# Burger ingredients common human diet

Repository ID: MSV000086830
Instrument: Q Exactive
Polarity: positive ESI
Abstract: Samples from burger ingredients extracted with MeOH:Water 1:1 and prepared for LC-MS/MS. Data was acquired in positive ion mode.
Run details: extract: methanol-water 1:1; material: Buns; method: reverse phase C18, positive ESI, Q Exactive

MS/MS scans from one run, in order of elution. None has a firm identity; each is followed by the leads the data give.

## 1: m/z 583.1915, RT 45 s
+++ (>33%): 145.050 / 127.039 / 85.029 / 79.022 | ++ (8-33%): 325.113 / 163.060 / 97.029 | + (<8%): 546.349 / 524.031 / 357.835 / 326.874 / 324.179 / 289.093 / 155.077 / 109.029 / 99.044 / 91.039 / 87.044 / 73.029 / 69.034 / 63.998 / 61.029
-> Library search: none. Formula: undetermined. Fragments with one fitting formula: 163.060 C6H11O5+, 145.050 C6H9O4+, 127.039 C6H7O3+, 109.029 C6H5O2+, 99.044 C5H7O2+, 97.029 C5H5O2+, 91.039 C3H7O3+, 85.029 C4H5O2+, 69.034 C4H5O+, 61.029 C2H5O2+. Possible markers: 163.060 (hexose oxonium).

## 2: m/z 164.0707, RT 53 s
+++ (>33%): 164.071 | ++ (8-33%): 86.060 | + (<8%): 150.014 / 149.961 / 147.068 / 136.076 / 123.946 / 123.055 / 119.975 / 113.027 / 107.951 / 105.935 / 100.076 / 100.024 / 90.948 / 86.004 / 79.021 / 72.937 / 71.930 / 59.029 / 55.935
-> C9H10NO2+; most likely C9H9NO2 as [M+H]+. No structure assigned.

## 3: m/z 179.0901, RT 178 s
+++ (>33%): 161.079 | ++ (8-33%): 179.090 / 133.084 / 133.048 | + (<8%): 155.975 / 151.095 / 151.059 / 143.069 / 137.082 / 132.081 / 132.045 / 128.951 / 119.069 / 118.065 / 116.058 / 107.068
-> Composition C10H12NO2+; not identified further. The selected precursor is its M+1 isotope peak.

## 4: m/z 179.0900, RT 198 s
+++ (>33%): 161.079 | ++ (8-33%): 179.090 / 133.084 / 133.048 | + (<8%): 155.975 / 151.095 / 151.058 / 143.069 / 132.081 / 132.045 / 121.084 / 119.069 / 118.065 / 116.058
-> Composition C10H12NO2+; not identified further. The selected precursor is its M+1 isotope peak.

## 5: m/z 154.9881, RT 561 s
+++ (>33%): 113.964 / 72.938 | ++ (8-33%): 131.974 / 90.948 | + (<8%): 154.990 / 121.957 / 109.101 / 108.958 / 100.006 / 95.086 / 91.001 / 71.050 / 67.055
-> Reads as inorganic or metal-containing ion. Confidence 0.80.

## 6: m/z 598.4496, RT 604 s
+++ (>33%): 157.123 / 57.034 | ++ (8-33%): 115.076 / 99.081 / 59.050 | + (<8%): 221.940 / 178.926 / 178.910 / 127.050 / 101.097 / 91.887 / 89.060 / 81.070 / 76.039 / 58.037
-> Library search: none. Formula: undetermined. Fragments with one fitting formula: 157.123 C9H17O2+, 115.076 C6H11O2+, 99.081 C6H11O+, 89.060 C4H9O2+, 59.050 C3H7O+, 57.034 C3H5O+.

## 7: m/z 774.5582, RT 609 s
+++ (>33%): 157.123 [C9H17O2+] / 57.034 [C3H5O+] | ++ (8-33%): 728.444 / 637.445 / 499.786 / 133.087 [C6H13O3+] / 115.076 [C6H11O2+] / 99.080 [C6H11O+] / 59.050 [C3H7O+] | + (<8%): 213.860 / 210.182 / 95.949
-> Best ion formula, uncertain: C38H80NO14+. Confidence 0.68.
Structure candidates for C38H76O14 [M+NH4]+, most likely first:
- C=CCOC(C)COC(C)COC(C)COC(C)COC(C)COC(C)COC(C)COC(C)COC(C)COCCOCCOCCOCCO (in silico): 10%
- C=CCOCC(C)OCC(C)OCC(C)OCC(C)OCC(C)OCC(C)OCC(C)OCC(C)OCC(C)OCCOCCOCCOCCO (in silico): 4%
- not listed: 86%

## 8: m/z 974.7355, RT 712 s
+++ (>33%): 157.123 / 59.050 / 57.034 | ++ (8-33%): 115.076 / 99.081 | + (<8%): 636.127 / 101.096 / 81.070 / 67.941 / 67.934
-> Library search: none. Formula: undetermined. Fragments with one fitting formula: 157.123 C9H17O2+, 115.076 C6H11O2+, 101.096 C6H13O+, 99.081 C6H11O+, 81.070 C6H9+, 59.050 C3H7O+, 57.034 C3H5O+.
